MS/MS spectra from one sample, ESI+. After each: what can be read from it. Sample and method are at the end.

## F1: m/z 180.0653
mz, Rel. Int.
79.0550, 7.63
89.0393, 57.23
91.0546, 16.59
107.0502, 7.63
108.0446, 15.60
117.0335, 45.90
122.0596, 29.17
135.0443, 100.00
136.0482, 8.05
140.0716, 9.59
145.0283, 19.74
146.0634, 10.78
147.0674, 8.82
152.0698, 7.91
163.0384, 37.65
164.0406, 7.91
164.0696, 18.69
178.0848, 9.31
C9H10NO3+; most likely C9H9NO3 as [M+H]+. No structure assigned. Retention time: 0.8 min.
Ranked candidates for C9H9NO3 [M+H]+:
  0.35 3-(3,4-dihydroxyphenyl)prop-2-enamide, NC(=O)C=Cc1ccc(O)c(O)c1
  0.65 none of these
Assigned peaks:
  152.0698 C8H10NO2+ (CO lost)
  145.0283 C9H5O2+ (H2O + NH3 lost)
  135.0443 C8H7O2+ (CH3NO lost)
  122.0596 C7H8NO+ (C2H2O2 lost)
  117.0335 C8H5O+ (CH5NO2 lost)
  108.0446 C6H6NO+ (C3H4O2 lost)
  107.0502 C7H7O+ (C2H3NO2 lost)
  91.0546 C7H7+ (C2H3NO3 lost)
  89.0393 C7H5+ (C2H5NO3 lost)
  79.0550 C6H7+

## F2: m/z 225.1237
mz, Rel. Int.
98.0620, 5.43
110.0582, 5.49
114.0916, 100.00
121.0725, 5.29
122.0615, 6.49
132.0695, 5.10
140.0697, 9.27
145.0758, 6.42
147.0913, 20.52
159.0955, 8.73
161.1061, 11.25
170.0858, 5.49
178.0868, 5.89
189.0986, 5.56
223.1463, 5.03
C11H17N2O3+; most likely C11H16N2O3 as [M+H]+. No structure assigned. Retention time: 1.0 min.
Assigned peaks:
  178.0868 C10H12NO2+ (CH5NO lost)
  147.0913 C9H11N2+ (C2H6O3 lost)
  145.0758 C9H9N2+ (C2H8O3 lost)
  114.0916 C6H12NO+

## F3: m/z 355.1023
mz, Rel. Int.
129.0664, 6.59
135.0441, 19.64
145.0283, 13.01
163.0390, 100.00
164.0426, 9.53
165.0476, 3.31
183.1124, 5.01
Likely Chlorogenic Acid, O=C(C=Cc1ccc(O)c(O)c1)OC1CC(O)(C(=O)O)CC(O)C1O (C16H18O9, [M+H]+). Retention time: 1.1 min.
Ranked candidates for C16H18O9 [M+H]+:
  0.86 Chlorogenic Acid, O=C(C=Cc1ccc(O)c(O)c1)OC1CC(O)(C(=O)O)CC(O)C1O
  0.04 Cryptochlorogenic acid, O=C(C=Cc1ccc(O)c(O)c1)OC1C(O)CC(O)(C(=O)O)CC1O
  0.10 none of these
Assigned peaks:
  145.0283 C9H5O2+
  135.0441 C8H7O2+

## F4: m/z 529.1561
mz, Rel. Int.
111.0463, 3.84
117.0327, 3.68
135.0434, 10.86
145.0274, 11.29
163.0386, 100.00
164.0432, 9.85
Tentative composition C23H29O14+. Retention time: 1.3 min.
Assigned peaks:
  135.0434 C8H7O2+

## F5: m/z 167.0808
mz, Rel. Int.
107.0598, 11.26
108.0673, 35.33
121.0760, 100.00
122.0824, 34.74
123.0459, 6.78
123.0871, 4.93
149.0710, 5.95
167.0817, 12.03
Losses from the precursor: CH2O2 to 121.0760, C2H4O2 to 107.0598. Low-mass fragments fit 121.0760 C7H9N2+, 107.0598 C6H7N2+. Retention time: 1.5 min.

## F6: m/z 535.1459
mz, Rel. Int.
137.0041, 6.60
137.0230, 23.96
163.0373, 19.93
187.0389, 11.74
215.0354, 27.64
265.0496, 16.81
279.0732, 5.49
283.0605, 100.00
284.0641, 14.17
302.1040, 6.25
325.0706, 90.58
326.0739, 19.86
Tentative composition C25H27O13+. Retention time: 2.0 min.
Assigned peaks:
  325.0706 C18H13O6+
  283.0605 C16H11O5+
  265.0496 C16H9O4+
  187.0389 C11H7O3+
  137.0230 C7H5O3+

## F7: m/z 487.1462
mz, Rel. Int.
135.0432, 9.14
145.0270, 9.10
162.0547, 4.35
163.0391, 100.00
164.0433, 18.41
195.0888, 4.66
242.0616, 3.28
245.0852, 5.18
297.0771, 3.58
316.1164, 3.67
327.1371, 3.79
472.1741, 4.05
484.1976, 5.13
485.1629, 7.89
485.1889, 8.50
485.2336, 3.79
Tentative formulas, best first: C22H23N4O9+, score 0.11. Retention time: 3.0 min.

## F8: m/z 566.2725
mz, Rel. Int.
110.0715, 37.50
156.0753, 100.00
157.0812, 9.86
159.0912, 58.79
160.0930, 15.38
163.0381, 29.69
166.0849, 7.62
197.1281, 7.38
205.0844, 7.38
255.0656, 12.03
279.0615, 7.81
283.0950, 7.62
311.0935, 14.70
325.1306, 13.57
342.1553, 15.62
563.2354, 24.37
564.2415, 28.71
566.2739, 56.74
Tentative composition C28H36N7O6+. Retention time: 3.9 min.
Ranked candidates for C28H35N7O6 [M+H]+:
  0.14 CC(C)CC1NC(=O)CCC(C(=O)NC(Cc2c[nH]c3ccccc23)C(=O)NC(Cc2cnc[nH]2)C(=O)O)NC1=O
  0.04 CCC(C)C(NC(=O)C1CCC(=O)N1)C(=O)NC(Cc1c[nH]c2ccccc12)C(=O)NC(Cc1cnc[nH]1)C(=O)O (in silico)
  0.82 none of these
Assigned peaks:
  566.2739 C28H36N7O6+ precursor
  342.1553 C17H20N5O3+
  325.1306 C17H17N4O3+
  311.0935 C19H11N4O+
  283.0950 C13H11N6O2+
  279.0615 C12H11N2O6+
  255.0656 C15H11O4+
  197.1281 C10H17N2O2+
  159.0912 C10H11N2+
  110.0715 C5H8N3+

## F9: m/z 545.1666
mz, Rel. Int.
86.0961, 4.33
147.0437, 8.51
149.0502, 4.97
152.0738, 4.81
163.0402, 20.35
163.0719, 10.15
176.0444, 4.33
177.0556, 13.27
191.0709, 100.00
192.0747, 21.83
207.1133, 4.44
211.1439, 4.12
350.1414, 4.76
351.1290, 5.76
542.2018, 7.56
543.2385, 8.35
C27H29O12+; most likely C27H28O12 as [M+H]+. No structure assigned. A better scan would help confirm this. Retention time: 4.6 min.
Assigned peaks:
  191.0709 C11H11O3+
  177.0556 C10H9O3+
  147.0437 C9H7O2+

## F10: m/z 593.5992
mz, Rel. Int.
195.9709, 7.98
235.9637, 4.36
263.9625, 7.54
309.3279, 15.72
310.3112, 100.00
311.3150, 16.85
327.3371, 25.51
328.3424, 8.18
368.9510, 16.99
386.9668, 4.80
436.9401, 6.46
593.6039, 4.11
[M+H]+ of C38H76N2O2; probably CCCCCCCCCCCCCCCCCC(=O)NCCNC(=O)CCCCCCCCCCCCCCCCC or a near isomer. Retention time: 12.0 min.
Ranked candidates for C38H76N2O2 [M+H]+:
  0.74 CCCCCCCCCCCCCCCCCC(=O)NCCNC(=O)CCCCCCCCCCCCCCCCC
  0.26 none of these
Assigned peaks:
  593.6039 C38H77N2O2+ precursor
  327.3371 C20H43N2O+
  310.3112 C20H40NO+
  309.3279 C20H41N2+

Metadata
Source given for the study: food metagenome
Mass spectrometer: maXis
Study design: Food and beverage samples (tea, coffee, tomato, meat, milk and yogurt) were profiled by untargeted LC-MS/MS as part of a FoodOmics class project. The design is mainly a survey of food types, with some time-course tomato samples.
This injection: method: C18 reversed-phase UHPLC, maXis Impact, positive mode; material: coffee; extract: ethanol
Dataset: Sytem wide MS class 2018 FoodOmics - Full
